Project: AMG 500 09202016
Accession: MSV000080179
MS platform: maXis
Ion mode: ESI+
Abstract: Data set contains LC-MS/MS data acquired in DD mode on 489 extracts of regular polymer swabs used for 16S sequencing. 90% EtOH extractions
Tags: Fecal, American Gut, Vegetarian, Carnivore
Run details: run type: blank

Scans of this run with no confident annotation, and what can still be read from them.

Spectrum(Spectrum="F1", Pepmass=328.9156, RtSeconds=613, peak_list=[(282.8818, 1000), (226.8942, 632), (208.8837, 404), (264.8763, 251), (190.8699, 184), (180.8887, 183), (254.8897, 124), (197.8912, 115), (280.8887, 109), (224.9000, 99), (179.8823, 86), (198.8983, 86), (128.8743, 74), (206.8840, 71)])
Likely inorganic or metal-containing ion.

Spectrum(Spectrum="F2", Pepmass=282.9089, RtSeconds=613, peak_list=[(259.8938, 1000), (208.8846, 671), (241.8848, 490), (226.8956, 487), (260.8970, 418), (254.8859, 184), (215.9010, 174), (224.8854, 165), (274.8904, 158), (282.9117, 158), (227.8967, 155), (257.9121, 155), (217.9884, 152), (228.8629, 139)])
Likely inorganic or metal-containing ion. This scan alone may not settle the call.

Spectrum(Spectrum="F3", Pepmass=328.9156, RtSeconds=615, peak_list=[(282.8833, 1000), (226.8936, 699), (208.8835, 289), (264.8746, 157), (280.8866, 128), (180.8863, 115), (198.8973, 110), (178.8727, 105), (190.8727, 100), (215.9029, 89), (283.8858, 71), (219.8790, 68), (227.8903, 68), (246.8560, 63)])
Likely inorganic or metal-containing ion.

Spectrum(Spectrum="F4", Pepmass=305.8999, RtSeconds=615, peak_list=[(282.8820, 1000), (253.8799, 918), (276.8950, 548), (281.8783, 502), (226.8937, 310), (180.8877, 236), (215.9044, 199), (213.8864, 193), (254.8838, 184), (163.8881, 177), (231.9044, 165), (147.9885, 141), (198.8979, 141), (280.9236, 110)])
Likely inorganic or metal-containing ion. This scan alone may not settle the call.

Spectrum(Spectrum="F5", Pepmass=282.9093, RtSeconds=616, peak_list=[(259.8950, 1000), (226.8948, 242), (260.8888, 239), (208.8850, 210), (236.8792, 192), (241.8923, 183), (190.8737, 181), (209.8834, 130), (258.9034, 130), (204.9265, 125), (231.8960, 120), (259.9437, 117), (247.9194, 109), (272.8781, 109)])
Likely inorganic or metal-containing ion. This scan alone may not settle the call.

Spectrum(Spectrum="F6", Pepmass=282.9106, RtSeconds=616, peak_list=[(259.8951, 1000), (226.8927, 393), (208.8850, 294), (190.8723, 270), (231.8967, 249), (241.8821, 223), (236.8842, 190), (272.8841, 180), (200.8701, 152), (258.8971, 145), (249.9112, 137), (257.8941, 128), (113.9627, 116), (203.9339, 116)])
Likely inorganic or metal-containing ion. This scan alone may not settle the call.

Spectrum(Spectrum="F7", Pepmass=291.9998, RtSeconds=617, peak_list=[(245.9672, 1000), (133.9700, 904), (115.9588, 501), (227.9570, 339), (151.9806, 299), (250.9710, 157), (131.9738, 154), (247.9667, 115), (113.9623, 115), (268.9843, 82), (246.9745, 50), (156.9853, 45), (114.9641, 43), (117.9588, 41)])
Likely inorganic or metal-containing ion.

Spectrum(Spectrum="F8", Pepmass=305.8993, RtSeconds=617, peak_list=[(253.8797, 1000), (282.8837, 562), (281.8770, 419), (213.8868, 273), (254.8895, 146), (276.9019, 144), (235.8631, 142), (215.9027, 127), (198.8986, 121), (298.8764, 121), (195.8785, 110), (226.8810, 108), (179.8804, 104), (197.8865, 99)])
Likely inorganic or metal-containing ion. This scan alone may not settle the call.

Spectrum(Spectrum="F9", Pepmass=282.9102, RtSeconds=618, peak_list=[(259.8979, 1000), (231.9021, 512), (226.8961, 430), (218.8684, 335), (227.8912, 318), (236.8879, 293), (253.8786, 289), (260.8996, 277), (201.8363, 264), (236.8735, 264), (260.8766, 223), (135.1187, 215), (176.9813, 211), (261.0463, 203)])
Likely inorganic or metal-containing ion. This scan alone may not settle the call.

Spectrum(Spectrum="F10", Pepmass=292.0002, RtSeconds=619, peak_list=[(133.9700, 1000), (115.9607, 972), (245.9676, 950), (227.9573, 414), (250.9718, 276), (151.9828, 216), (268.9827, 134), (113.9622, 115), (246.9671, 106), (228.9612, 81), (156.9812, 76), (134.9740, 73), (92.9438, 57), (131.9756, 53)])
Likely inorganic or metal-containing ion.

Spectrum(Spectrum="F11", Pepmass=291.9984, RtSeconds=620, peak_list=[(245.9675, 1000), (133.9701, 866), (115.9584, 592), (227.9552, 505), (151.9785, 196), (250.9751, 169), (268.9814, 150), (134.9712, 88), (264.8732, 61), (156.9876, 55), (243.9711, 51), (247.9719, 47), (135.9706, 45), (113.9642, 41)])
Likely inorganic or metal-containing ion.

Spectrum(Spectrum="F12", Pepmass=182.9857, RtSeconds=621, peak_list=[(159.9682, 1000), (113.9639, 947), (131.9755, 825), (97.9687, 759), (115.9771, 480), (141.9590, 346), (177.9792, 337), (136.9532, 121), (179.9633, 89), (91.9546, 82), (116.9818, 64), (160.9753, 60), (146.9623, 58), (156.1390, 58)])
Likely inorganic or metal-containing ion.

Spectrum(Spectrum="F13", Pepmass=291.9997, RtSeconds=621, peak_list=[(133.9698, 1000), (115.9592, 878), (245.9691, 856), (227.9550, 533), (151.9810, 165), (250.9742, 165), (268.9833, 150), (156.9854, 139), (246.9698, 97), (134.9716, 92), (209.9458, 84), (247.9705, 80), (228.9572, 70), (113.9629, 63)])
Likely inorganic or metal-containing ion.

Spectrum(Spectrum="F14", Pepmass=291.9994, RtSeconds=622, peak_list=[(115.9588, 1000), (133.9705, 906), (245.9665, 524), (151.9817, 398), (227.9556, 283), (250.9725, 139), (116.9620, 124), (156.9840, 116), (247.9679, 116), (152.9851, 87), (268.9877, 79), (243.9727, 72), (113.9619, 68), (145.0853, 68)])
Likely inorganic or metal-containing ion.

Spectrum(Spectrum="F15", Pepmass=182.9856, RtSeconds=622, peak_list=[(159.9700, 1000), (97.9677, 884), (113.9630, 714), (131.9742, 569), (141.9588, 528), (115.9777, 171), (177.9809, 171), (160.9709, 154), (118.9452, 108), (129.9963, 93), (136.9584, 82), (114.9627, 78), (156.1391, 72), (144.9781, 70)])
Likely inorganic or metal-containing ion.

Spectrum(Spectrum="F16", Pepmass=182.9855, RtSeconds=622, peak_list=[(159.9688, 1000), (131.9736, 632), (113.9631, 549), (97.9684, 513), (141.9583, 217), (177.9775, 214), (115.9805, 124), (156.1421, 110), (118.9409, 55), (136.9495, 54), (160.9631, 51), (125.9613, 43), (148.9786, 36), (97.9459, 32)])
Likely inorganic or metal-containing ion.

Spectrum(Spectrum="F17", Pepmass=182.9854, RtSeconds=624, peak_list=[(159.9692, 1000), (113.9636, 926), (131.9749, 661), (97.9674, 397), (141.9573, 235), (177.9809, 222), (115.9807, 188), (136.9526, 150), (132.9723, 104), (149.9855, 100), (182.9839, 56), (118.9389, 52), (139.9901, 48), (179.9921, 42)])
Likely inorganic or metal-containing ion.

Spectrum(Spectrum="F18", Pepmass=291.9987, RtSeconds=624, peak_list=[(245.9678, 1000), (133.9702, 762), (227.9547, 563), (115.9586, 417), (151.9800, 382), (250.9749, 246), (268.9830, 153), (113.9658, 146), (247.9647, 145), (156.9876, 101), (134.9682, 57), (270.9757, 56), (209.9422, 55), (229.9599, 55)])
Likely inorganic or metal-containing ion.

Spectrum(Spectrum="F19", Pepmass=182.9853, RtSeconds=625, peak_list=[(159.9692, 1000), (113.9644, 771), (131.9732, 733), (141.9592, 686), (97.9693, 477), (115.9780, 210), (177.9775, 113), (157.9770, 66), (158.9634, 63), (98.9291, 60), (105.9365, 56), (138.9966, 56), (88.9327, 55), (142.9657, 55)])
Likely inorganic or metal-containing ion.

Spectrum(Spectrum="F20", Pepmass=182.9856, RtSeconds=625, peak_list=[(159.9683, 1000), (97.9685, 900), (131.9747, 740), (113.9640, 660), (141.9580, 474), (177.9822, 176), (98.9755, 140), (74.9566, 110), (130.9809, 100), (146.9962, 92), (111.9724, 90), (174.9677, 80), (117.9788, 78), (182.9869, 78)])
Likely inorganic or metal-containing ion.

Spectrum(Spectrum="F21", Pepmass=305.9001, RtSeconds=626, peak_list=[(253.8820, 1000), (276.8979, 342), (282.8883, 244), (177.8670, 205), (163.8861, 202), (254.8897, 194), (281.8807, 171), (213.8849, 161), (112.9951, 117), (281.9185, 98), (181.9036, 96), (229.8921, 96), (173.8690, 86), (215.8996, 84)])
Likely inorganic or metal-containing ion. This scan alone may not settle the call.

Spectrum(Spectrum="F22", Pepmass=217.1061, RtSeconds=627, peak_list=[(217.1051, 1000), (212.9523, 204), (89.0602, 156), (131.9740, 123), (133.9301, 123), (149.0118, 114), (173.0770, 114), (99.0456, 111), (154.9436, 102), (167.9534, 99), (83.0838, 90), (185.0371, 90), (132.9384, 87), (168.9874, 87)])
By mass alone: 89.0602 C4H9O2+. Possible markers: 89.0602 (polyethylene glycol unit).

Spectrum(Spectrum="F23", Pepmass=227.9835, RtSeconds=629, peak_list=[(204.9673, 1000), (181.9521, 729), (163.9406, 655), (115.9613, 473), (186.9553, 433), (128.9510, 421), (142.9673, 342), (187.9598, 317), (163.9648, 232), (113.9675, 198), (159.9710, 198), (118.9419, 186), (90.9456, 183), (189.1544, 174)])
Likely inorganic or metal-containing ion. This scan alone may not settle the call.

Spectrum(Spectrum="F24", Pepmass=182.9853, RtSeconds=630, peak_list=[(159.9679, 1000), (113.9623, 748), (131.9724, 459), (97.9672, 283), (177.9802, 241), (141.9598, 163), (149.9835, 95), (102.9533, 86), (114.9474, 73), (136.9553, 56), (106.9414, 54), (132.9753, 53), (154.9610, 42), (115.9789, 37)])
Likely inorganic or metal-containing ion.

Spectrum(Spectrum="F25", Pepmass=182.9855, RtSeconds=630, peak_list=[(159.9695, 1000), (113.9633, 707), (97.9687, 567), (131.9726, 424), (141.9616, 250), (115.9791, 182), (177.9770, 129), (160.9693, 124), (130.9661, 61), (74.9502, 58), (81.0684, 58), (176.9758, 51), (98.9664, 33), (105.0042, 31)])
Likely inorganic or metal-containing ion.

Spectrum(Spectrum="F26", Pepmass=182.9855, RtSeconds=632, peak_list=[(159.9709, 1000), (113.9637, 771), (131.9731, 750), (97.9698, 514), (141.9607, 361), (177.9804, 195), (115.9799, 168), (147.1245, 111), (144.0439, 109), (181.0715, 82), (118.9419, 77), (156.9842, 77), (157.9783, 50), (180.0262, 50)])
Likely inorganic or metal-containing ion.

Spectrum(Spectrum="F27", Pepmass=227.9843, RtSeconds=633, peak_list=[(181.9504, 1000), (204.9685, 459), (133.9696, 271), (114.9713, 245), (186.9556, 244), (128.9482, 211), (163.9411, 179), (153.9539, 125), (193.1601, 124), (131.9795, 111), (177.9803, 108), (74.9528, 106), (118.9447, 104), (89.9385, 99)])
Likely inorganic or metal-containing ion.

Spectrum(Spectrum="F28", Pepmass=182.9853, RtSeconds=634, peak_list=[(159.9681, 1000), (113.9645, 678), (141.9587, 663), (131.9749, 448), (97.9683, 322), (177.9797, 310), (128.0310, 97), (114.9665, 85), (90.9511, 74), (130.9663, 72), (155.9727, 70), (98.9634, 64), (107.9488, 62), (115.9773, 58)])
Likely inorganic or metal-containing ion.

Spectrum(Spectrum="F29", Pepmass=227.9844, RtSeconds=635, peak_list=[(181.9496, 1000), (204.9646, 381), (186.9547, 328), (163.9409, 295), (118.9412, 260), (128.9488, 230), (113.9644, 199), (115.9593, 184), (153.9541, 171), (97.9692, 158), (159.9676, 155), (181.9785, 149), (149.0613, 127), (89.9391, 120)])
Likely inorganic or metal-containing ion. This scan alone may not settle the call.
